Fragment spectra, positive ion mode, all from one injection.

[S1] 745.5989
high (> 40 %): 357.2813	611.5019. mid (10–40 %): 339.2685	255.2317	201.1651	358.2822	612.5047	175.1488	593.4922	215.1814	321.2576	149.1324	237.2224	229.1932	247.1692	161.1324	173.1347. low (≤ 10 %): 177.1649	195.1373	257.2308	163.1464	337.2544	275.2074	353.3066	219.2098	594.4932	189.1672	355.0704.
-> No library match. No formula scored well. Low-mass fragments fit 161.1324 C12H17+, 149.1324 C11H17+. RT 436 s.

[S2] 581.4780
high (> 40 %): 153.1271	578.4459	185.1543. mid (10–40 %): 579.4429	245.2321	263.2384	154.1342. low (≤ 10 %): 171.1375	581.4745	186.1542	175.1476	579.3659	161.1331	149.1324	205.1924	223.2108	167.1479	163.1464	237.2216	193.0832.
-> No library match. No formula scored well. Low-mass fragments fit 153.1271 C10H17O+, 149.1324 C11H17+. RT 440 s.

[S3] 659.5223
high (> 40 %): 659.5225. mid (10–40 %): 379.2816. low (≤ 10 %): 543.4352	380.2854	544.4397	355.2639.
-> Ion formula probably C39H72NaO6+. RT 448 s.
Assigned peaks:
355.2639 = C24H35O2+
379.2816 = C21H40NaO4+
543.4352 = C33H60NaO4+
659.5225 = precursor
Possible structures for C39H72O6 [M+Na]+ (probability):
CCCCCCC(O)CC=CCCCCCCCC(=O)OCCCOC(=O)CCCCCCCC=CCC(O)CCCCCC 0.24
CCCCCCC(O)CC=CCCCCCCCC(=O)OCC(C)OC(=O)CCCCCCCC=CCC(O)CCCCCC 0.07
CCCCCCCCC1OC1CCCCCCCC(=O)OCC(C)OC(=O)CCCCCCCC1OC1CCCCCCCC 0.05
other 0.64

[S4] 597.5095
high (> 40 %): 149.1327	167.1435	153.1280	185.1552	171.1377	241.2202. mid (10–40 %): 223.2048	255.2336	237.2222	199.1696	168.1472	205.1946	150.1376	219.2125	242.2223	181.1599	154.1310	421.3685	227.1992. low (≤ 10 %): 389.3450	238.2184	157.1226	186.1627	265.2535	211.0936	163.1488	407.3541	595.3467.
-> Likely formula C36H68O6 ([M+H]+, ion C36H69O6+). Class: Fatty Acyls. A better scan would help confirm this. RT 471 s.
Assigned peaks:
149.1327 = C11H17+
153.1280 = C10H17O+
157.1226 = C9H17O2+
163.1488 = C12H19+
167.1435 = C11H19O+
171.1377 = C10H19O2+
199.1696 = C12H23O2+
205.1946 = C15H25+
223.2048 = C15H27O+
227.1992 = C14H27O2+
421.3685 = C27H49O3+

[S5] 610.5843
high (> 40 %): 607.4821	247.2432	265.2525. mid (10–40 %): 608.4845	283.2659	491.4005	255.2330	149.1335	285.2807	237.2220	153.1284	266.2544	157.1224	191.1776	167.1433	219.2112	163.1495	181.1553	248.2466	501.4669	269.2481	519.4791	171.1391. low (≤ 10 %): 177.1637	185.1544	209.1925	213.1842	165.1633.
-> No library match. No formula scored well. Low-mass fragments fit 167.1433 C11H19O+, 165.1633 C12H21+, 157.1224 C9H17O2+. RT 481 s.

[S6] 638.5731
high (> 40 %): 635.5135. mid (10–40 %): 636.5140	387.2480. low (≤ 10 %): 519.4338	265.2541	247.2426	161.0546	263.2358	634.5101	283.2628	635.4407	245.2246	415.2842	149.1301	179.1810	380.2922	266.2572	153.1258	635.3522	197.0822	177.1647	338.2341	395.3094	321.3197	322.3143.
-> Ion formula probably C39H76NO5+. Much of the strong signal is not assigned to this ion. RT 487 s.

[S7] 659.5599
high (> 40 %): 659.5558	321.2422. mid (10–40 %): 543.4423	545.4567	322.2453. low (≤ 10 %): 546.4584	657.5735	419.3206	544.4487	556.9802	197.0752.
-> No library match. Ranked ion formulas (unconfirmed): C42H75O5+, score 0.44. RT 490 s.

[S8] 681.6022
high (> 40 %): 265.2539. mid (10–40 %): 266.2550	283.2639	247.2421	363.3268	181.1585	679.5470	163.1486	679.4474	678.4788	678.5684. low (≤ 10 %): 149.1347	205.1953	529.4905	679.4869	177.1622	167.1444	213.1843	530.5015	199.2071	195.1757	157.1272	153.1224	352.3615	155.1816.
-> Likely formula C42H80O6 ([M+H]+, ion C42H81O6+). RT 521 s.

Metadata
Acquired on: maXis
Study design: Synthetic mixtures of acyl esters were made by esterification with fatty acids of different chain lengths and analysed by LC-MS/MS to create reference MS/MS spectra. These spectra support reverse metabolomics searches of public data. No biological comparison is designed.
Method: LC-MS/MS, maXis Q-ToF, positive mode
Material: synthetic acyl ester mixture with fatty acid C6:0
Run type: standard
Dataset: Synthetic mixtures of acyl esters
